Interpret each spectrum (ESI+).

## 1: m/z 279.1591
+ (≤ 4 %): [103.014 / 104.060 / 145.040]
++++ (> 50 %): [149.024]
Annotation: Ion C16H23O4+, likely [M+H]+ of C16H22O4; structure open. Class: Benzene and substituted derivatives. Retention 16.8 min.
Candidates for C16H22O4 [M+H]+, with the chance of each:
Dibutyl phthalate, CCCCOC(=O)c1ccccc1C(=O)OCCCC (0.27)
Diisobutyl phthalate, CC(C)COC(=O)c1ccccc1C(=O)OCC(C)C (0.06)
Octyl hydrogen phthalate, CCCCCCCCOC(=O)c1ccccc1C(=O)O (0.06)
other (0.61)

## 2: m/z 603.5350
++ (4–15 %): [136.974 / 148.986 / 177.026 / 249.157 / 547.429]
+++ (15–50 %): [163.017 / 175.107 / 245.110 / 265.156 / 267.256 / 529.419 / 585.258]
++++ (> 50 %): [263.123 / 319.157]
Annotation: Best ion formula, uncertain: C39H71O4+. Some main peaks are unassigned, so the spectrum may be mixed. Retention 16.9 min.

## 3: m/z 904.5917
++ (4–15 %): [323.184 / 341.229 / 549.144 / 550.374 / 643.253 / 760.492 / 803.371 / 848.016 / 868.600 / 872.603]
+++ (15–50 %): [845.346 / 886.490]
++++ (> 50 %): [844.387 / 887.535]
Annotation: Best ion formula, uncertain: C47H87NO13P+. Some main peaks are unassigned, so the spectrum may be mixed. Retention 17.0 min.

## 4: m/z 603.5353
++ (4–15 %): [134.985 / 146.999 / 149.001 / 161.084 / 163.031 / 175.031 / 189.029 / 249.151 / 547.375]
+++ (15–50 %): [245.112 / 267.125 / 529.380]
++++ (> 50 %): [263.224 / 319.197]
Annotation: Best ion formula, uncertain: C39H71O4+. Some main peaks are unassigned, so the spectrum may be mixed. Retention 17.0 min.

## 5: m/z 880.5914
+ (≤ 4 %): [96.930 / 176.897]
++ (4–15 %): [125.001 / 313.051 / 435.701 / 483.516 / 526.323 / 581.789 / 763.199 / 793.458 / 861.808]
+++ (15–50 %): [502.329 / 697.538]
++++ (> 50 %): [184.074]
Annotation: Best ion formula, uncertain: C45H87NO13P+. This scan alone may not settle the call. Retention 17.1 min.

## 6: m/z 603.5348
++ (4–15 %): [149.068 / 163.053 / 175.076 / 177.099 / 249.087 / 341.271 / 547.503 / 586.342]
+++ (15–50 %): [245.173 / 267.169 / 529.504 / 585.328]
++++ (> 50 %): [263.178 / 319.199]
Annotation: Best ion formula, uncertain: C39H71O4+. Some main peaks are unassigned, so the spectrum may be mixed. Retention 17.2 min.

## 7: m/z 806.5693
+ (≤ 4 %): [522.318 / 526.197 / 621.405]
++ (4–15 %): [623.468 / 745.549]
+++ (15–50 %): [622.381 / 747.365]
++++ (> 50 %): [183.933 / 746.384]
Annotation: Best ion formula, uncertain: C46H81NO8P+. Some main peaks are unassigned, so the spectrum may be mixed. Retention 17.5 min.

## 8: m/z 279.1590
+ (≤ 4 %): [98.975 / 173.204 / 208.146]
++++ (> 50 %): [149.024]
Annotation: Ion C16H23O4+, likely [M+H]+ of C16H22O4; structure open. Class: Benzene and substituted derivatives. Retention 17.7 min.
Candidates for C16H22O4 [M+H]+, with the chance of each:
Dibutyl phthalate, CCCCOC(=O)c1ccccc1C(=O)OCCCC (0.27)
Octyl hydrogen phthalate, CCCCCCCCOC(=O)c1ccccc1C(=O)O (0.05)
Diisobutyl phthalate, CC(C)COC(=O)c1ccccc1C(=O)OCC(C)C (0.05)
other (0.63)

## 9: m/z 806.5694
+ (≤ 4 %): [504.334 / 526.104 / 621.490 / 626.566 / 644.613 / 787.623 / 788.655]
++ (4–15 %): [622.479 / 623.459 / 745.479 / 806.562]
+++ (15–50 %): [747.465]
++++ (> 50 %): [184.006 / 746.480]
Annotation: Best ion formula, uncertain: C46H81NO8P+. Retention 17.9 min.

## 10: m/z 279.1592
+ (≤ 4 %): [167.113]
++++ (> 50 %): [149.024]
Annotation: Ion C16H23O4+, likely [M+H]+ of C16H22O4; structure open. Retention 18.0 min.
Candidates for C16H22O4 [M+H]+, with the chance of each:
Dibutyl phthalate, CCCCOC(=O)c1ccccc1C(=O)OCCCC (0.27)
Diisobutyl phthalate, CC(C)COC(=O)c1ccccc1C(=O)OCC(C)C (0.06)
Octyl hydrogen phthalate, CCCCCCCCOC(=O)c1ccccc1C(=O)O (0.05)
other (0.62)

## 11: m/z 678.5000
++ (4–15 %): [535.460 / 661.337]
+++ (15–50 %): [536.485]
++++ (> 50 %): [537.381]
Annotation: Best ion formula, uncertain: C44H69ClNO2+. This scan alone may not settle the call. Retention 18.1 min.

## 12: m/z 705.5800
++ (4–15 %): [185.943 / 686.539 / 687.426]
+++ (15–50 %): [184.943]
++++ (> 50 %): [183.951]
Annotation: Best ion formula, uncertain: C40H82O7P+. This scan alone may not settle the call. Some main peaks are unassigned, so the spectrum may be mixed. Retention 18.2 min.

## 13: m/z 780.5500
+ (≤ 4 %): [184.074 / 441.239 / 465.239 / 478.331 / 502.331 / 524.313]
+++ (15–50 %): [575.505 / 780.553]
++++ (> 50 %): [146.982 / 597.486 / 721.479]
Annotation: Mass differences fit C3H9N to 721.479. Ion C42H80NNaO8P+, likely [M+Na]+ of C42H80NO8P; structure open. Class: Glycerophospholipids. Retention 19.0 min.

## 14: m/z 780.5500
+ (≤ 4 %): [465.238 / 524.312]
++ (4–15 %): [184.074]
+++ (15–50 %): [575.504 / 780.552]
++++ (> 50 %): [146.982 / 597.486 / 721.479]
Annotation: Mass differences fit C3H9N to 721.479. Ion C42H80NNaO8P+, likely [M+Na]+ of C42H80NO8P; structure open. Retention 19.2 min.

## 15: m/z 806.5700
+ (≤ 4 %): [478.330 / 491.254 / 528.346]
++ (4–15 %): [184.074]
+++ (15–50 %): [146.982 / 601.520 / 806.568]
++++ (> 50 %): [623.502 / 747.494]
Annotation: Probably PC 36:3, C44H82NO8P, as [M+Na]+. Retention 19.5 min.

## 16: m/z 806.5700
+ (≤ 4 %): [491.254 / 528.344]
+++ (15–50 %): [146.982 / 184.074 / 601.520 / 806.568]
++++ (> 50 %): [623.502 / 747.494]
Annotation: Probably PC 36:3, C44H82NO8P, as [M+Na]+. Retention 19.7 min.

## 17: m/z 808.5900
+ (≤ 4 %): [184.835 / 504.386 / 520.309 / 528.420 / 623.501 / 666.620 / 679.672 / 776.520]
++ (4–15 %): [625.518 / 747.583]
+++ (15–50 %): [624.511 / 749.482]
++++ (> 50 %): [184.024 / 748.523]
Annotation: Best ion formula, uncertain: C46H83NO8P+. Retention 19.7 min.

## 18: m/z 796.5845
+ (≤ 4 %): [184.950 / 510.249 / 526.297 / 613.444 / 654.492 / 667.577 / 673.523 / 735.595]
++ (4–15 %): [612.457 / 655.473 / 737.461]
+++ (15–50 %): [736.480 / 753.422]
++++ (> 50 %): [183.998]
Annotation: Best ion formula, uncertain: C45H83NO8P+. This scan alone may not settle the call. Some main peaks are unassigned, so the spectrum may be mixed. Retention 19.8 min.

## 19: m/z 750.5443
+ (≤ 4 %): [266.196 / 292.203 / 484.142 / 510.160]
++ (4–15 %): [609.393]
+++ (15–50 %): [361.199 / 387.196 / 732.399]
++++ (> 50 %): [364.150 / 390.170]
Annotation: The ion is C43H77NO7P+. This scan alone may not settle the call. Retention 20.2 min.

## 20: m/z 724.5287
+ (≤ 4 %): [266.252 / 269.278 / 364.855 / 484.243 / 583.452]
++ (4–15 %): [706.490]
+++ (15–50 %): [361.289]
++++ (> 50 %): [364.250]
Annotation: Best ion formula, uncertain: C41H75NO7P+. Retention 20.2 min.

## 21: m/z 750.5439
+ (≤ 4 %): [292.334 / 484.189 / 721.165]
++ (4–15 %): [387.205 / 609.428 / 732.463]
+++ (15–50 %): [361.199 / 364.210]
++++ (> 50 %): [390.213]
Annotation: Best ion formula, uncertain: C43H77NO7P+. This scan alone may not settle the call. Retention 20.3 min.

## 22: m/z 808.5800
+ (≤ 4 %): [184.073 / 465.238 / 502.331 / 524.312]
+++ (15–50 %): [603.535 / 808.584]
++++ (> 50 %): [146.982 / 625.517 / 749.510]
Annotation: Mass differences fit C3H9N to 749.510. Best ion formula, uncertain: C44H84NNaO8P+. Retention 20.8 min.

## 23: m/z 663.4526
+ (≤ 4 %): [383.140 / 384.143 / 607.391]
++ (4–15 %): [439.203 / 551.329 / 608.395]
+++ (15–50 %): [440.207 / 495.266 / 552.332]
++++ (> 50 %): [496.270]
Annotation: Likely Tris(2,4-di-tert-butylphenyl)phosphate, CC(C)(C)c1ccc(OP(=O)(Oc2ccc(C(C)(C)C)cc2C(C)(C)C)Oc2ccc(C(C)(C)C)cc2C(C)(C)C)c(C(C)(C)C)c1 (C42H63O4P, [M+H]+). Retention 21.0 min.

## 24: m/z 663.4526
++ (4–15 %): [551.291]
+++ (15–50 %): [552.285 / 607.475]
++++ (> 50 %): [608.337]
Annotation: The ion is C42H64O4P+. This scan alone may not settle the call. Some main peaks are unassigned, so the spectrum may be mixed. Retention 21.0 min.

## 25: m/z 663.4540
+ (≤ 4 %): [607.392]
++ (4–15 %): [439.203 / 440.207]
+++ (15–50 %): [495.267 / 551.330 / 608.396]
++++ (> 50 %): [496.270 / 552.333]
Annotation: Likely Tris(2,4-di-tert-butylphenyl)phosphate, CC(C)(C)c1ccc(OP(=O)(Oc2ccc(C(C)(C)C)cc2C(C)(C)C)Oc2ccc(C(C)(C)C)cc2C(C)(C)C)c(C(C)(C)C)c1 (C42H63O4P, [M+H]+). Retention 21.1 min.

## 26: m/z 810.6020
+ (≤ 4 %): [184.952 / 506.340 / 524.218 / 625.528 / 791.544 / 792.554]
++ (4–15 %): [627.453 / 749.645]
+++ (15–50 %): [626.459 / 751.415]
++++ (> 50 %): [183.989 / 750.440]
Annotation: The ion is C46H85NO8P+. This scan alone may not settle the call. Some main peaks are unassigned, so the spectrum may be mixed. Retention 21.1 min.

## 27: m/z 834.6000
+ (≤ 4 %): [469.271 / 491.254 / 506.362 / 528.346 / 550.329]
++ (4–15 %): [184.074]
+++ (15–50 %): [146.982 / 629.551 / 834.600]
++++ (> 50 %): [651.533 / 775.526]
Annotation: Mass differences fit C3H9N to 775.526. Best ion formula, uncertain: C46H86NNaO8P+. Retention 21.5 min.

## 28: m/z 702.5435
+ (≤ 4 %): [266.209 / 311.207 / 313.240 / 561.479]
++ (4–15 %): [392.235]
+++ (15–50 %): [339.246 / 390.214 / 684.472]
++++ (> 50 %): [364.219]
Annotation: Ion C39H77NO7P+, likely [M+H]+ of C39H76NO7P; structure open. This scan alone may not settle the call. Retention 21.8 min.

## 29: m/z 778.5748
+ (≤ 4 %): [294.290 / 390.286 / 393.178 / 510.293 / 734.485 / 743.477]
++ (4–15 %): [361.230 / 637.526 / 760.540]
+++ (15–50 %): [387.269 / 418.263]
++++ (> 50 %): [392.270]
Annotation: The ion is C45H81NO7P+. This scan alone may not settle the call. Retention 21.9 min.

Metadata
Species: Homo sapiens
Mass spectrometer: LTQ Velos ETD
Clinical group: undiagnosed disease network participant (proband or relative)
Material: blood plasma
Method: LC-MS/MS lipidomics, positive mode
Dataset: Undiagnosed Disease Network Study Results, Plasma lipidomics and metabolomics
